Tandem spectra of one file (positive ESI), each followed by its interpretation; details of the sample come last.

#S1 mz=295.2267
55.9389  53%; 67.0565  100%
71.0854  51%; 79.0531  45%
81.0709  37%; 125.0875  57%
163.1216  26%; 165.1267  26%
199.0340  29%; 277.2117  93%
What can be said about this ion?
Small ions: 81.0709 C6H9+, 71.0854 C5H11+. No formula scored well. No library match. Eluted at 23.0 min.

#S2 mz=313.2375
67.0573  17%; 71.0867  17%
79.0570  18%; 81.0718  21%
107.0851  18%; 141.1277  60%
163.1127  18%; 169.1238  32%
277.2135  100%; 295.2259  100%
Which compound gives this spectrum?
Ion formula C18H33O4+; adduct and structure open. This ion alone may not settle the call. Eluted at 23.0 min.

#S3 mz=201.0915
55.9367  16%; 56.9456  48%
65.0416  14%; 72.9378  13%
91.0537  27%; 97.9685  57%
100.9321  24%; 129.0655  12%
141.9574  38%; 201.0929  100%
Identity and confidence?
No formula scored well. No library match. Eluted at 23.0 min.

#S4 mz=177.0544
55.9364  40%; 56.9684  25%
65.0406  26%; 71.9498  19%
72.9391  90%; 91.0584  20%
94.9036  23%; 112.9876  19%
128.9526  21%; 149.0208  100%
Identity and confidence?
Tentative composition C10H9O3+. Much of the strong signal is not assigned to this ion. Eluted at 23.0 min.

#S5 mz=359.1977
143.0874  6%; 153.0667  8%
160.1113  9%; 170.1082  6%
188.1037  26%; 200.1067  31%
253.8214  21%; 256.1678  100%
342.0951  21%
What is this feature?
Candidate ion formulas, none certain: C20H27N2O4+, score 0.14. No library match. Eluted at 23.0 min.

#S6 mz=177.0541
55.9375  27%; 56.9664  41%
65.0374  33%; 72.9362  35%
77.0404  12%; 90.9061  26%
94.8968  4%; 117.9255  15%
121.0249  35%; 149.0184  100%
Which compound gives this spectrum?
Tentative composition C10H9O3+. This scan alone may not settle the call. Much of the strong signal is not assigned to this ion. Eluted at 23.0 min.

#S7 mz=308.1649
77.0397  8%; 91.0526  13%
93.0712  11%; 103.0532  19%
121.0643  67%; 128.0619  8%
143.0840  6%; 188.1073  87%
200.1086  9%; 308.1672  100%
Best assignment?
Small ions: 93.0712 C7H9+, 77.0397 C6H5+. No formula scored well. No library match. Eluted at 23.0 min.

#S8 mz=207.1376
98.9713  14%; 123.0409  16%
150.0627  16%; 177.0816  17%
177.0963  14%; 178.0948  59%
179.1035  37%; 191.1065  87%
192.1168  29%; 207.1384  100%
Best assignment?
Ion C13H19O2+, likely [M+H]+ of C13H18O2; structure open. Eluted at 23.2 min.

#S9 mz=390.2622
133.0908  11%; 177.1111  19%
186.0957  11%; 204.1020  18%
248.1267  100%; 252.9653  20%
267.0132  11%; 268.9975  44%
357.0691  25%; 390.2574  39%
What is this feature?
Tentative composition C23H36NO4+. Eluted at 23.3 min.

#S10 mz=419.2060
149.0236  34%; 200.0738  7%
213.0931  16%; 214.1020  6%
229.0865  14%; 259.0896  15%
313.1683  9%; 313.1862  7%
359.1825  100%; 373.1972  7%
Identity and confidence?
Tentative composition C23H31O7+. The call may need more than this one scan. Eluted at 23.3 min.

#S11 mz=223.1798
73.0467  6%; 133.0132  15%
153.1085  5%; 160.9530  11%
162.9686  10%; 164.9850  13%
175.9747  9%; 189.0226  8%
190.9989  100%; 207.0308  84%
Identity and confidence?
Ion C13H23N2O+, likely [M+H]+ of C13H22N2O; structure open. Much of the strong signal is not assigned to this ion. Eluted at 23.5 min.

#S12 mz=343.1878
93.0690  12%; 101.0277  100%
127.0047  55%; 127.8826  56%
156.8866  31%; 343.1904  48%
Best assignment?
Tentative composition C19H28NaO4+. This ion alone may not settle the call. Eluted at 23.5 min.

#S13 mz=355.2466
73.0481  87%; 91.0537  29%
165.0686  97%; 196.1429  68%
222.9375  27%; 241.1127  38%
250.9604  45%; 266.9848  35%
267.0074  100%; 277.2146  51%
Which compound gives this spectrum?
Tentative composition C18H36NaO5+. This ion alone may not settle the call. Eluted at 23.5 min.

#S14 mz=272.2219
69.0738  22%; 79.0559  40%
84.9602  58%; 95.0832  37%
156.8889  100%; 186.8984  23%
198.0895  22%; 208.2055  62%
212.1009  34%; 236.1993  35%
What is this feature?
Ion formula C15H30NO3+; adduct and structure open. Much of the strong signal is not assigned to this ion. Eluted at 23.6 min.

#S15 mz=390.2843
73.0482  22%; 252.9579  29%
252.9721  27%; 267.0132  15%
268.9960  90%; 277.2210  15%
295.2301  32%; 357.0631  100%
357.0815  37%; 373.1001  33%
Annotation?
Tentative composition C20H40NO6+. This scan alone may not settle the call. Much of the strong signal is not assigned to this ion. Eluted at 23.7 min.

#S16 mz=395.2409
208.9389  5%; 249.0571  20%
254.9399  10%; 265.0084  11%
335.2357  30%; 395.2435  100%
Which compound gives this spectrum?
Tentative composition C20H36NaO6+. This scan alone may not settle the call. Eluted at 23.7 min.

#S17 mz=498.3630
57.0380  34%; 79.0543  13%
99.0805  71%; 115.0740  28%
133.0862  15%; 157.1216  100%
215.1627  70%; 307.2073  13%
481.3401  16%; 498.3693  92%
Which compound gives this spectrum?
Losses from the precursor: NH3 to 481.3401. Small ions: 79.0543 C6H7+. No formula scored well. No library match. Eluted at 23.7 min.

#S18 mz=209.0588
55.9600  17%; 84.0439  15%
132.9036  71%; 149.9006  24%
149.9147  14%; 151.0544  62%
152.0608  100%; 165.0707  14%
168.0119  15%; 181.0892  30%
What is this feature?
Tentative composition C14H9O2+. Much of the strong signal is not assigned to this ion. Eluted at 23.8 min.

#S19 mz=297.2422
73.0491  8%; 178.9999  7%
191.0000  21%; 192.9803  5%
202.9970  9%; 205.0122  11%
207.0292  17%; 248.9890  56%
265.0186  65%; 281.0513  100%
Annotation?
Likely siloxane background ion. Estimated probability 0.95. Eluted at 23.8 min.

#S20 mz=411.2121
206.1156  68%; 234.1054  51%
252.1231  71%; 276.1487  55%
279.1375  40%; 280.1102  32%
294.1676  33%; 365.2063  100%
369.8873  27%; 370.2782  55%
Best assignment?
Losses from the precursor: CH2O2 to 365.2063. Candidate ion formulas, none certain: C20H31N2O7+, score 0.48. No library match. Eluted at 23.9 min.

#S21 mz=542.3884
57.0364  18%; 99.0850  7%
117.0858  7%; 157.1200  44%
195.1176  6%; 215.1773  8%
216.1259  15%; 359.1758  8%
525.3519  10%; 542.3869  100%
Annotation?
No formula scored well. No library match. Eluted at 23.9 min.

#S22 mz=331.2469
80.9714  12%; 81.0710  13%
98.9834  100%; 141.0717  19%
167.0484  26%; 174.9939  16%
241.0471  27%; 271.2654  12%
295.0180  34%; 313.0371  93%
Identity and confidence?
Small ions: 81.0710 C6H9+. No formula scored well. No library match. Eluted at 24.1 min.

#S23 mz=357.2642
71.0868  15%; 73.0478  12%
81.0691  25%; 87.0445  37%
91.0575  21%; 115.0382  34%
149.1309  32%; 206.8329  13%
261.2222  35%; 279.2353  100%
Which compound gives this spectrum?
Tentative composition C20H37O5+. Eluted at 24.1 min.

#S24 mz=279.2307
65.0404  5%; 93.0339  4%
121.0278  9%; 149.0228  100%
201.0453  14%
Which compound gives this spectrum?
Tentative composition C18H31O2+. Possibly formed in the source. Much of the strong signal is not assigned to this ion. Eluted at 24.2 min.

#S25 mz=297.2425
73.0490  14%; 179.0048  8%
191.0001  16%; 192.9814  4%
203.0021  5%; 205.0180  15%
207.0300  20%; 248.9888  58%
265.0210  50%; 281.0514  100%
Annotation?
Likely siloxane background ion. Estimated probability 0.95. Eluted at 24.2 min.

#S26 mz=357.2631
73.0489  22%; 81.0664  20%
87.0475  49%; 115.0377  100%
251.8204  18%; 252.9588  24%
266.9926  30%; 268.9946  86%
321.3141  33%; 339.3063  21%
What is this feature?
Tentative composition C20H37O5+. Eluted at 24.3 min.

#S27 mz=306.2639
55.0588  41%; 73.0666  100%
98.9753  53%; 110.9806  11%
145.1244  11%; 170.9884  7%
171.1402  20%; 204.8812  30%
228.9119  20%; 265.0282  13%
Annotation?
Tentative composition C16H36NO4+. Much of the strong signal is not assigned to this ion. Eluted at 24.5 min.

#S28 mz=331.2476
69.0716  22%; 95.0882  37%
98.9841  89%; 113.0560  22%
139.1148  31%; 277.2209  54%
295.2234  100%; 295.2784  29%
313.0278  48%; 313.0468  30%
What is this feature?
Tentative composition C18H35O5+. Much of the strong signal is not assigned to this ion. Eluted at 24.6 min.

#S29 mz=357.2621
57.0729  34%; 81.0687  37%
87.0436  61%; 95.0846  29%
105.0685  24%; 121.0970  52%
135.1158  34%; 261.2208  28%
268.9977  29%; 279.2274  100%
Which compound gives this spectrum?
Tentative composition C20H37O5+. This scan alone may not settle the call. Much of the strong signal is not assigned to this ion. Eluted at 24.6 min.

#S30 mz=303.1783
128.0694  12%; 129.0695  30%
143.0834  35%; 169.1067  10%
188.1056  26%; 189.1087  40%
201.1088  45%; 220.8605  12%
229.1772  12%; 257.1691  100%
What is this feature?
Ion formula C18H24NO3+; adduct and structure open. The selected precursor is its M+1 isotope peak. Eluted at 24.9 min.

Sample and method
Source given for the study: vinegar
MS platform: Agilent 5977B,  TripleTOF5600
This injection: material: commercial vinegar
Data set: Comprehensive Metabolomic Comparison of Five Cereal Vinegars Using Non-Targeted and Chemical Isotope Labeling LC-MS Analysis
Keywords: GC-MS, LC-MS
